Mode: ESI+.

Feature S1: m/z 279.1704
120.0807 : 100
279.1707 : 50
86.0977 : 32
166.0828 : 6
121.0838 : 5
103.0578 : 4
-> C15H23N2O3+; most likely C15H22N2O3 as [M+H]+. No structure assigned. This scan alone may not settle the call. RT = 2.4 min.
Assigned peaks: 86.0977 = C5H12N+ (loss of C10H11NO3) | 120.0807 = C8H10N+ (loss of C7H13NO3) | 279.1707 = C15H23N2O3+ precursor

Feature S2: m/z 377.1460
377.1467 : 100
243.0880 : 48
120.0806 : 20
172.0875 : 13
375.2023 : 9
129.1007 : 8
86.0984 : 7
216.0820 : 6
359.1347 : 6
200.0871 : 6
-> Tentatively Riboflavin, Cc1cc2nc3c(=O)[nH]c(=O)nc-3n(CC(O)C(O)C(O)CO)c2cc1C (C17H20N4O6, [M+H]+). Likely class: Pteridines and derivatives. RT = 2.1 min.
Assigned peaks: 120.0806 = C8H10N+ | 172.0875 = C10H10N3+ | 200.0871 = C4H14N3O6+ (loss of C13H7N) | 216.0820 = C16H10N+ (loss of CH11N3O6) | 359.1347 = C17H19N4O5+ (loss of H2O) | 377.1467 = C17H21N4O6+ precursor
Ranked candidates for C17H20N4O6 [M+H]+: Riboflavin, Cc1cc2nc3c(=O)[nH]c(=O)nc-3n(CC(O)C(O)C(O)CO)c2cc1C: 0.61 | Cc1ccc2c(nc3c(=O)[nH]c(=O)nc-3n2CC(O)C(O)C(O)CO)c1C: 0.13 | none of these: 0.26

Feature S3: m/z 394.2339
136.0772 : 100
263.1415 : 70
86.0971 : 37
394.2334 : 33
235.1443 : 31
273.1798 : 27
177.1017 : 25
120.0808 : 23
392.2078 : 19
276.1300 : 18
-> Tentative composition C20H32N3O5+. RT = 2.5 min.
Assigned peaks: 86.0971 = C5H12N+ | 120.0808 = C8H10N+ | 136.0772 = C8H10NO+ | 177.1017 = C10H13N2O+ | 235.1443 = C13H19N2O2+ (loss of C7H13NO3) | 273.1798 = C13H25N2O4+ (loss of C7H7NO) | 394.2334 = C20H32N3O5+ precursor
Ranked candidates for C20H31N3O5 [M+H]+: Tyr-Val-Leu, CC(C)CC(NC(=O)C(NC(=O)C(N)Cc1ccc(O)cc1)C(C)C)C(=O)O: 0.18 | Tyr-Val-Ile, CCC(C)C(NC(=O)C(NC(=O)C(N)Cc1ccc(O)cc1)C(C)C)C(=O)O: 0.07 | Tyr-Leu-Val, CC(C)CC(NC(=O)C(N)Cc1ccc(O)cc1)C(=O)NC(C(=O)O)C(C)C: 0.05 | none of these: 0.70

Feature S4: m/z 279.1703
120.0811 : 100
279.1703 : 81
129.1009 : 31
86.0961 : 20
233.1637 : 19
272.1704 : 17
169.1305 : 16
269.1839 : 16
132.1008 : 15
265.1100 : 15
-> C15H23N2O3+; most likely C15H22N2O3 as [M+H]+. No structure assigned. RT = 2.2 min

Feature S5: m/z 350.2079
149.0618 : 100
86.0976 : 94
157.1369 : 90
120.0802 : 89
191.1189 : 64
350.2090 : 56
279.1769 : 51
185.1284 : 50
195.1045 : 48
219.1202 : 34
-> Tentative composition C18H28N3O4+. RT = 2.6 min

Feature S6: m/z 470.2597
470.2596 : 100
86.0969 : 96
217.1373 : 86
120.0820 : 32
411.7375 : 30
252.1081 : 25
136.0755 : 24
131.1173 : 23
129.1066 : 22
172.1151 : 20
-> Fragments with one fitting formula: 120.0820 C8H10N+, 86.0969 C5H12N+. Often a marker: 120.0820 (phenylalanine immonium), 86.0969 (leucine or isoleucine immonium); isomers are possible. Formula: undetermined. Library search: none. RT = 2.3 min

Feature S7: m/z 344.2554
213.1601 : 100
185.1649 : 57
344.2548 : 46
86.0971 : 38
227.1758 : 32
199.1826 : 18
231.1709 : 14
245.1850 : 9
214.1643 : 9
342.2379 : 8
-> Tentatively Ile-Val-Leu, CCC(C)C(N)C(=O)NC(C(=O)NC(CC(C)C)C(=O)O)C(C)C or a related isomer (C17H33N3O4, [M+H]+). Likely class: Polypeptides. RT = 2.6 min.
Assigned peaks: 86.0971 = C5H12N+ | 185.1649 = C10H21N2O+ (loss of C7H13NO3) | 213.1601 = C11H21N2O2+ (loss of C6H13NO2) | 227.1758 = C12H23N2O2+ (loss of C5H11NO2) | 231.1709 = C11H23N2O3+ (loss of C6H11NO) | 245.1850 = C12H25N2O3+ (loss of C5H9NO) | 344.2548 = C17H34N3O4+ precursor

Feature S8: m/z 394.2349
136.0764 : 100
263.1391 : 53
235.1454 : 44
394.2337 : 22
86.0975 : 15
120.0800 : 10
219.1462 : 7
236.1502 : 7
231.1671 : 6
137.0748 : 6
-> Tentatively Tyr-Val-Ile, CCC(C)C(NC(=O)C(NC(=O)C(N)Cc1ccc(O)cc1)C(C)C)C(=O)O or a related isomer (C20H31N3O5, [M+H]+). RT = 2.5 min.
Assigned peaks: 86.0975 = C5H12N+ | 120.0800 = C8H10N+ | 136.0764 = C8H10NO+ | 235.1454 = C13H19N2O2+ (loss of C7H13NO3) | 263.1391 = C14H19N2O3+ (loss of C6H13NO2) | 394.2337 = C20H32N3O5+ precursor
Ranked candidates for C20H31N3O5 [M+H]+: Tyr-Val-Leu, CC(C)CC(NC(=O)C(NC(=O)C(N)Cc1ccc(O)cc1)C(C)C)C(=O)O: 0.11 | Tyr-Val-Ile, CCC(C)C(NC(=O)C(NC(=O)C(N)Cc1ccc(O)cc1)C(C)C)C(=O)O: 0.07 | none of these: 0.82

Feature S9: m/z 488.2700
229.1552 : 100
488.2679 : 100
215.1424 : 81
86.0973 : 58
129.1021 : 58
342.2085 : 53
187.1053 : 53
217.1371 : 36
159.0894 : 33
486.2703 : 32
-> Fragments with one fitting formula: 86.0973 C5H12N+. Often a marker: 86.0973 (leucine or isoleucine immonium); isomers are possible. Formula: undetermined. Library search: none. RT = 2.2 min

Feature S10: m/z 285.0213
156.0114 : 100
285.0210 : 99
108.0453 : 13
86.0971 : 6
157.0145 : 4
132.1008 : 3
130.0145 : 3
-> Tentatively Sulfachloropyridazine, Nc1ccc(S(=O)(=O)Nc2ccc(Cl)nn2)cc1 (C10H9ClN4O2S, [M+H]+). Likely class: Benzene and substituted derivatives. This scan alone may not settle the call. RT = 2.6 min.
Assigned peaks: 108.0453 = C6H6NO+ (loss of C4H4ClN3OS) | 156.0114 = C6H6NO2S+ (loss of C4H4ClN3) | 285.0210 = C10H10ClN4O2S+ precursor
Ranked candidates for C10H9ClN4O2S [M+H]+: Sulfachloropyridazine, Nc1ccc(S(=O)(=O)Nc2ccc(Cl)nn2)cc1: 0.51 | Sulfaclozine, Nc1ccc(S(=O)(=O)Nc2cncc(Cl)n2)cc1: 0.30 | none of these: 0.19

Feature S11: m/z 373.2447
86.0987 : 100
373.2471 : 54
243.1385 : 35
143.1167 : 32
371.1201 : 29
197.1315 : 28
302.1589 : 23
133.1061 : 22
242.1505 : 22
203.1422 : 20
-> The ion is C17H33N4O5+. This scan alone may not settle the call. RT = 2.3 min

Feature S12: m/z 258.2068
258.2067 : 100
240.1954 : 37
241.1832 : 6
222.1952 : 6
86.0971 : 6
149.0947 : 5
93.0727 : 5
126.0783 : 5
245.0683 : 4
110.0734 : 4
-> C14H28NO3+; most likely C14H27NO3 as [M+H]+. No structure assigned. RT = 2.3 min.
Assigned peaks: 86.0971 = C5H12N+ (loss of C9H16O3) | 240.1954 = C14H26NO2+ (loss of H2O) | 258.2067 = C14H28NO3+ precursor

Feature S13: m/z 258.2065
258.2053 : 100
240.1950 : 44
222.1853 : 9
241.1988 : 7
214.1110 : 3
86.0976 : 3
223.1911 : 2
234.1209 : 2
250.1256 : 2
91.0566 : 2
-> C14H28NO3+; most likely C14H27NO3 as [M+H]+. No structure assigned. RT = 2.3 min.
Assigned peaks: 86.0976 = C5H12N+ (loss of C9H16O3) | 222.1853 = C14H24NO+ (loss of 2 H2O) | 240.1950 = C14H26NO2+ (loss of H2O) | 258.2053 = C14H28NO3+ precursor

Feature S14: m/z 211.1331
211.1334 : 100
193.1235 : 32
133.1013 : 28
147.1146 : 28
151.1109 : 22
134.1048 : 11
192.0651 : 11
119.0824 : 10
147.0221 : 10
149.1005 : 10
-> Precursor loses H2O to 193.1235, C2H4O2 to 151.1109. Fragments with one fitting formula: 133.1013 C10H13+. Formula: undetermined. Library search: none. RT = 2.2 min

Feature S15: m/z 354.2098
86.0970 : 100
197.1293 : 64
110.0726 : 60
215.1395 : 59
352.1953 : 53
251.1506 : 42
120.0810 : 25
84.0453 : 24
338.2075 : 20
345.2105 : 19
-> Fragments with one fitting formula: 120.0810 C8H10N+, 86.0970 C5H12N+, 84.0453 C4H6NO+. Often a marker: 120.0810 (phenylalanine immonium), 86.0970 (leucine or isoleucine immonium), 84.0453 (glutamate or glutamine fragment); isomers are possible. Formula: undetermined. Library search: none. RT = 2.4 min

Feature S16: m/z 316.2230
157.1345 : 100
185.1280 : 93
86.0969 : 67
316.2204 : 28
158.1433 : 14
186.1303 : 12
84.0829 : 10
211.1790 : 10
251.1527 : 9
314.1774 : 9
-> C15H30N3O4+; most likely C15H29N3O4 as [M+H]+. No structure assigned. RT = 2.3 min.
Assigned peaks: 86.0969 = C5H12N+ | 157.1345 = C8H17N2O+ (loss of C7H13NO3) | 185.1280 = C9H17N2O2+ (loss of C6H13NO2) | 211.1790 = C12H23N2O+ (loss of C3H7NO3) | 316.2204 = C15H30N3O4+ precursor
Ranked candidates for C15H29N3O4 [M+H]+: Leu-Ala-Leu, CC(C)CC(N)C(=O)NC(C)C(=O)NC(CC(C)C)C(=O)O: 0.15 | Ala-Ile-Ile, CCC(C)C(NC(=O)C(NC(=O)C(C)N)C(C)CC)C(=O)O: 0.07 | Ala-Leu-Leu, CC(C)CC(NC(=O)C(CC(C)C)NC(=O)C(C)N)C(=O)O: 0.06 | Ala-Ile-Leu, CCC(C)C(NC(=O)C(C)N)C(=O)NC(CC(C)C)C(=O)O: 0.06 | Ile-Ala-Ile, CCC(C)C(N)C(=O)NC(C)C(=O)NC(C(=O)O)C(C)CC: 0.05 | none of these: 0.61

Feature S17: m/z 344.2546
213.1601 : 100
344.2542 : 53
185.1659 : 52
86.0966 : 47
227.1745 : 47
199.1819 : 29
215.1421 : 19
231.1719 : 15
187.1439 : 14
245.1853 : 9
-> Tentatively Ile-Val-Leu, CCC(C)C(N)C(=O)NC(C(=O)NC(CC(C)C)C(=O)O)C(C)C or a related isomer (C17H33N3O4, [M+H]+). Likely class: Polypeptides. RT = 2.6 min.
Assigned peaks: 86.0966 = C5H12N+ | 185.1659 = C10H21N2O+ (loss of C7H13NO3) | 187.1439 = C9H19N2O2+ (loss of C8H15NO2) | 199.1819 = C11H23N2O+ (loss of C6H11NO3) | 213.1601 = C11H21N2O2+ (loss of C6H13NO2) | 215.1421 = C15H19O+ (loss of C2H15N3O3) | 227.1745 = C12H23N2O2+ (loss of C5H11NO2) | 231.1719 = C11H23N2O3+ (loss of C6H11NO) | 245.1853 = C12H25N2O3+ (loss of C5H9NO) | 344.2542 = C17H34N3O4+ precursor

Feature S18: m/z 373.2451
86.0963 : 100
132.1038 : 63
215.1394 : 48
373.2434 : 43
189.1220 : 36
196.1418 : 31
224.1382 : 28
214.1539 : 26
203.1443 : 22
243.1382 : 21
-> Tentative composition C17H33N4O5+. RT = 2.2 min.
Assigned peaks: 86.0963 = C5H12N+ | 189.1220 = C8H17N2O3+ (loss of C9H16N2O2) | 203.1443 = C14H19O+ (loss of C3H14N4O4) | 214.1539 = C10H20N3O2+ (loss of C7H13NO3) | 215.1394 = C10H19N2O3+ (loss of C7H14N2O2) | 224.1382 = C11H18N3O2+ (loss of C6H15NO3) | 373.2434 = C17H33N4O5+ precursor

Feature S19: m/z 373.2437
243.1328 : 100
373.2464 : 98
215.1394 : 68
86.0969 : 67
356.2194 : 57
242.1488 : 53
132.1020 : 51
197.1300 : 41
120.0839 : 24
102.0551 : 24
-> Tentative composition C17H33N4O5+. RT = 2.4 min.
Assigned peaks: 86.0969 = C5H12N+ | 102.0551 = C4H8NO2+ | 132.1020 = C6H14NO2+ | 197.1300 = C10H17N2O2+ (loss of C7H16N2O3) | 215.1394 = C10H19N2O3+ (loss of C7H14N2O2) | 242.1488 = C11H20N3O3+ (loss of C6H13NO2) | 243.1328 = C11H19N2O4+ (loss of C6H14N2O) | 356.2194 = C17H30N3O5+ (loss of NH3) | 373.2464 = C17H33N4O5+ precursor
Ranked candidates for C17H32N4O5 [M+H]+: Leu-Gln-Leu, CC(C)CC(N)C(=O)NC(CCC(N)=O)C(=O)NC(CC(C)C)C(=O)O: 0.10 | Ile-Gln-Leu, CCC(C)C(N)C(=O)NC(CCC(N)=O)C(=O)NC(CC(C)C)C(=O)O: 0.09 | Gln-Ile-Ile, CCC(C)C(NC(=O)C(NC(=O)C(N)CCC(N)=O)C(C)CC)C(=O)O: 0.08 | Leu-Gln-Ile, CCC(C)C(NC(=O)C(CCC(N)=O)NC(=O)C(N)CC(C)C)C(=O)O: 0.06 | Gln-Ile-Leu, CCC(C)C(NC(=O)C(N)CCC(N)=O)C(=O)NC(CC(C)C)C(=O)O: 0.05 | none of these: 0.62

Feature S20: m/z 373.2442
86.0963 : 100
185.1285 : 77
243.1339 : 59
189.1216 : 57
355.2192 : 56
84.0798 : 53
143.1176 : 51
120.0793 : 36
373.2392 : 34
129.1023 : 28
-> Tentative composition C17H33N4O5+. RT = 2.5 min.
Assigned peaks: 84.0798 = C5H10N+ | 86.0963 = C5H12N+ | 129.1023 = C6H13N2O+ | 143.1176 = C7H15N2O+ | 185.1285 = C9H17N2O2+ (loss of C8H16N2O3) | 243.1339 = C11H19N2O4+ (loss of C6H14N2O)

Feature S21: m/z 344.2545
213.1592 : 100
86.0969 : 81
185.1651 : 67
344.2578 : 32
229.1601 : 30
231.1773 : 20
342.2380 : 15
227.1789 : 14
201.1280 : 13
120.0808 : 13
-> C17H34N3O4+; most likely C17H33N3O4 as [M+H]+. No structure assigned. RT = 2.6 min.
Assigned peaks: 86.0969 = C5H12N+ | 120.0808 = C8H10N+ | 185.1651 = C10H21N2O+ (loss of C7H13NO3) | 201.1280 = C14H17O+ (loss of C3H17N3O3) | 213.1592 = C11H21N2O2+ (loss of C6H13NO2) | 229.1601 = C16H21O+ (loss of CH13N3O3) | 344.2578 = C17H34N3O4+ precursor
Ranked candidates for C17H33N3O4 [M+H]+: Ile-Val-Ile, CCC(C)C(N)C(=O)NC(C(=O)NC(C(=O)O)C(C)CC)C(C)C: 0.14 | Leu-Val-Leu, CC(C)CC(N)C(=O)NC(C(=O)NC(CC(C)C)C(=O)O)C(C)C: 0.07 | Leu-Val-Ile, CCC(C)C(NC(=O)C(NC(=O)C(N)CC(C)C)C(C)C)C(=O)O: 0.06 | Val-Ile-Ile, CCC(C)C(NC(=O)C(NC(=O)C(N)C(C)C)C(C)CC)C(=O)O: 0.05 | Val-Ile-Leu, CCC(C)C(NC(=O)C(N)C(C)C)C(=O)NC(CC(C)C)C(=O)O: 0.05 | none of these: 0.63

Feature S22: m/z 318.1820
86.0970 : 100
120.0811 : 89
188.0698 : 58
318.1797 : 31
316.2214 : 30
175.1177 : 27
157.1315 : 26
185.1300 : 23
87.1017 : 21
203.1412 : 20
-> Tentative composition C17H24N3O3+. RT = 2.4 min.
Assigned peaks: 86.0970 = C5H12N+ | 120.0811 = C8H10N+ (loss of C9H14N2O3) | 185.1300 = C9H17N2O2+ (loss of C8H7NO) | 188.0698 = C11H10NO2+ (loss of C6H14N2O) | 318.1797 = C17H24N3O3+ precursor

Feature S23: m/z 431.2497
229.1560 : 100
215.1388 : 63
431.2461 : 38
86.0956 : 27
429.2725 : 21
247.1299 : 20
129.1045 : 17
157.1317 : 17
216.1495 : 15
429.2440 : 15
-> Tentative composition C19H35N4O7+. This spectrum alone may not be enough to confirm it. RT = 2.2 min.
Assigned peaks: 86.0956 = C5H12N+ | 215.1388 = C10H19N2O3+ | 216.1495 = C13H18N3+ | 229.1560 = C11H21N2O3+ | 247.1299 = C10H19N2O5+ (loss of C9H16N2O2) | 431.2461 = C19H35N4O7+ precursor

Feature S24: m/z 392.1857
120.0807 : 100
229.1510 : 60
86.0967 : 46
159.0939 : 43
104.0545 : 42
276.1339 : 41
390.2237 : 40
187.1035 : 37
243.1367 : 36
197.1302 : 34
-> Fragments with one fitting formula: 120.0807 C8H10N+, 86.0967 C5H12N+. Often a marker: 120.0807 (phenylalanine immonium), 86.0967 (leucine or isoleucine immonium); isomers are possible. Formula: undetermined. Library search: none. RT = 2.4 min

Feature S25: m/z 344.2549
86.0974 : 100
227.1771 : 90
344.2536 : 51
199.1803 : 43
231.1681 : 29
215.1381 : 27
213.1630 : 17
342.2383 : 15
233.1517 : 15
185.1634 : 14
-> Tentatively Leu-Ile-Val, CCC(C)C(NC(=O)C(N)CC(C)C)C(=O)NC(C(=O)O)C(C)C or a related isomer (C17H33N3O4, [M+H]+). RT = 2.5 min.
Assigned peaks: 86.0974 = C5H12N+ | 199.1803 = C11H23N2O+ (loss of C6H11NO3) | 213.1630 = C16H21+ (loss of CH13N3O4) | 215.1381 = C10H19N2O3+ (loss of C7H15NO) | 227.1771 = C12H23N2O2+ (loss of C5H11NO2) | 233.1517 = C10H21N2O4+ (loss of C7H13N) | 344.2536 = C17H34N3O4+ precursor

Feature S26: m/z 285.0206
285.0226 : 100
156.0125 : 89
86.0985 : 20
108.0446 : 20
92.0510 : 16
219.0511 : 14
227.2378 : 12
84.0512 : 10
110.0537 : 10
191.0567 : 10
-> Tentatively Sulfachloropyridazine, Nc1ccc(S(=O)(=O)Nc2ccc(Cl)nn2)cc1 (C10H9ClN4O2S, [M+H]+). RT = 2.6 min.
Assigned peaks: 92.0510 = C6H6N+ (loss of C4H4ClN3O2S) | 108.0446 = C6H6NO+ (loss of C4H4ClN3OS) | 156.0125 = C6H6NO2S+ (loss of C4H4ClN3) | 191.0567 = C8H7N4O2+ (loss of C2H3ClS) | 285.0226 = C10H10ClN4O2S+ precursor
Ranked candidates for C10H9ClN4O2S [M+H]+: Sulfachloropyridazine, Nc1ccc(S(=O)(=O)Nc2ccc(Cl)nn2)cc1: 0.61 | Sulfaclozine, Nc1ccc(S(=O)(=O)Nc2cncc(Cl)n2)cc1: 0.23 | none of these: 0.16

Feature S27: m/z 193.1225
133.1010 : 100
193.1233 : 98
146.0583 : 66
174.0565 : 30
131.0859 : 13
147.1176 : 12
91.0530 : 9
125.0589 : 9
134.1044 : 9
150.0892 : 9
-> C12H17O2+; most likely C12H16O2 as [M+H]+. No structure assigned. RT = 2.2 min.
Assigned peaks: 91.0530 = C7H7+ (loss of C5H10O2) | 125.0589 = C7H9O2+ (loss of C5H8) | 131.0859 = C10H11+ (loss of C2H6O2) | 133.1010 = C10H13+ (loss of C2H4O2) | 147.1176 = C11H15+ (loss of CH2O2) | 193.1233 = C12H17O2+ precursor
Ranked candidates for C12H16O2 [M+H]+: CC(=O)OC1CC2CC1C1CC=CC21: 0.17 | 8-tricyclo[5.2.1.02,6]dec-4-enyl acetate, CC(=O)OC1CC2CC1C1C=CCC21: 0.14 | CC(=O)OC(C)C#CC1=CCCCC1: 0.03 | none of these: 0.66

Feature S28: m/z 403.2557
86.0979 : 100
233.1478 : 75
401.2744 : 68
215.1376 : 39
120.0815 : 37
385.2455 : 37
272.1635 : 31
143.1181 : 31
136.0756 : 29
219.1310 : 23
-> Tentative composition C18H35N4O6+. RT = 2.6 min

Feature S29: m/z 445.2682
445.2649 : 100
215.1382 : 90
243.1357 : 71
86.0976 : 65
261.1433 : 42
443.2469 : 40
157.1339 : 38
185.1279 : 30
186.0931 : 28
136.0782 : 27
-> Fragments with one fitting formula: 86.0976 C5H12N+. Often a marker: 86.0976 (leucine or isoleucine immonium); isomers are possible. Formula: undetermined. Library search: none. RT = 2.2 min

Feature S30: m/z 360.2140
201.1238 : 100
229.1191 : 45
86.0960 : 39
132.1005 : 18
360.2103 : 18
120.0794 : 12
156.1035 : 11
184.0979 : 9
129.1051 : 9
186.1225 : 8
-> Tentative composition C16H30N3O6+. This scan alone may not settle the call. RT = 2.6 min.
Assigned peaks: 86.0960 = C5H12N+ | 156.1035 = C8H14NO2+ | 184.0979 = C9H14NO3+ (loss of C7H16N2O3) | 186.1225 = C8H16N3O2+ (loss of C8H14O4) | 201.1238 = C9H17N2O3+ (loss of C7H13NO3) | 229.1191 = C10H17N2O4+ (loss of C6H13NO2) | 360.2103 = C16H30N3O6+ precursor
Ranked candidates for C16H29N3O6 [M+H]+: Leu-Asp-Leu, CC(C)CC(N)C(=O)NC(CC(=O)O)C(=O)NC(CC(C)C)C(=O)O: 0.06 | Asp-Ile-Leu, CCC(C)C(NC(=O)C(N)CC(=O)O)C(=O)NC(CC(C)C)C(=O)O: 0.06 | Asp-Leu-Leu, CC(C)CC(NC(=O)C(CC(C)C)NC(=O)C(N)CC(=O)O)C(=O)O: 0.05 | Asp-Ile-Ile, CCC(C)C(NC(=O)C(NC(=O)C(N)CC(=O)O)C(C)CC)C(=O)O: 0.05 | Leu-Asp-Ile, CCC(C)C(NC(=O)C(CC(=O)O)NC(=O)C(N)CC(C)C)C(=O)O: 0.04 | none of these: 0.74

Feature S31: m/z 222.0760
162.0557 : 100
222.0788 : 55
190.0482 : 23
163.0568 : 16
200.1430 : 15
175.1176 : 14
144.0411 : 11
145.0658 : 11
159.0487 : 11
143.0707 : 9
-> Precursor loses C2H4O2 to 162.0557. Tentative formulas, best first: C11H12NO4+ (score 0.64, explains 33%). Top candidate: [M+H]+ of C11H11NO4. If C11H12NO4+: main product ions: 162.0557 C9H8NO2+, 145.0658 C10H9O+. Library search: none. RT = 2.5 min

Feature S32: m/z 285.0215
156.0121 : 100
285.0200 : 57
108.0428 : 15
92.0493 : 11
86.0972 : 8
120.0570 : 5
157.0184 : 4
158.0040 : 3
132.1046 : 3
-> Tentatively Sulfachloropyridazine, Nc1ccc(S(=O)(=O)Nc2ccc(Cl)nn2)cc1 (C10H9ClN4O2S, [M+H]+). Likely class: Benzene and substituted derivatives. RT = 2.5 min.
Assigned peaks: 92.0493 = C6H6N+ (loss of C4H4ClN3O2S) | 156.0121 = C6H6NO2S+ (loss of C4H4ClN3) | 285.0200 = C10H10ClN4O2S+ precursor
Ranked candidates for C10H9ClN4O2S [M+H]+: Sulfachloropyridazine, Nc1ccc(S(=O)(=O)Nc2ccc(Cl)nn2)cc1: 0.56 | Sulfaclozine, Nc1ccc(S(=O)(=O)Nc2cncc(Cl)n2)cc1: 0.04 | none of these: 0.40

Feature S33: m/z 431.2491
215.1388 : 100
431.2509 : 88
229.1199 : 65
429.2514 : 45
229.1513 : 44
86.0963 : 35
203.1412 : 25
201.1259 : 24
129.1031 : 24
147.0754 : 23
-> Tentative composition C19H35N4O7+. This scan alone may not settle the call. RT = 2.2 min.
Assigned peaks: 86.0963 = C5H12N+ | 129.1031 = C6H13N2O+ | 147.0754 = C5H11N2O3+ | 215.1388 = C10H19N2O3+ | 229.1199 = C10H17N2O4+ | 431.2509 = C19H35N4O7+ precursor

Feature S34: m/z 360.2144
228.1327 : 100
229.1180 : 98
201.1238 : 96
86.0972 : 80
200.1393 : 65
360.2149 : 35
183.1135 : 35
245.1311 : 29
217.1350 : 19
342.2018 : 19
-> C16H30N3O6+; most likely C16H29N3O6 as [M+H]+. No structure assigned. This scan alone may not settle the call. RT = 2.4 min.
Assigned peaks: 86.0972 = C5H12N+ | 183.1135 = C9H15N2O2+ (loss of C7H15NO4) | 200.1393 = C9H18N3O2+ (loss of C7H12O4) | 201.1238 = C9H17N2O3+ (loss of C7H13NO3) | 217.1350 = C13H17N2O+ (loss of C3H13NO5) | 228.1327 = C10H18N3O3+ (loss of C6H12O3) | 229.1180 = C10H17N2O4+ (loss of C6H13NO2) | 342.2018 = C16H28N3O5+ (loss of H2O) | 360.2149 = C16H30N3O6+ precursor
Ranked candidates for C16H29N3O6 [M+H]+: Leu-Asp-Leu, CC(C)CC(N)C(=O)NC(CC(=O)O)C(=O)NC(CC(C)C)C(=O)O: 0.07 | Asp-Ile-Leu, CCC(C)C(NC(=O)C(N)CC(=O)O)C(=O)NC(CC(C)C)C(=O)O: 0.06 | Asp-Leu-Leu, CC(C)CC(NC(=O)C(CC(C)C)NC(=O)C(N)CC(=O)O)C(=O)O: 0.05 | Asp-Ile-Ile, CCC(C)C(NC(=O)C(NC(=O)C(N)CC(=O)O)C(C)CC)C(=O)O: 0.05 | Leu-Asp-Ile, CCC(C)C(NC(=O)C(CC(=O)O)NC(=O)C(N)CC(C)C)C(=O)O: 0.04 | none of these: 0.73

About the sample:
Species: Mus musculus
Acquired on: Bruker impact HD (Q-TOF)
Preparation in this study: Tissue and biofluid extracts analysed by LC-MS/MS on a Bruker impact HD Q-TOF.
Sample: treatment: poly(I:C) (maternal immune stimulation); time: embryonic day 17.5
Data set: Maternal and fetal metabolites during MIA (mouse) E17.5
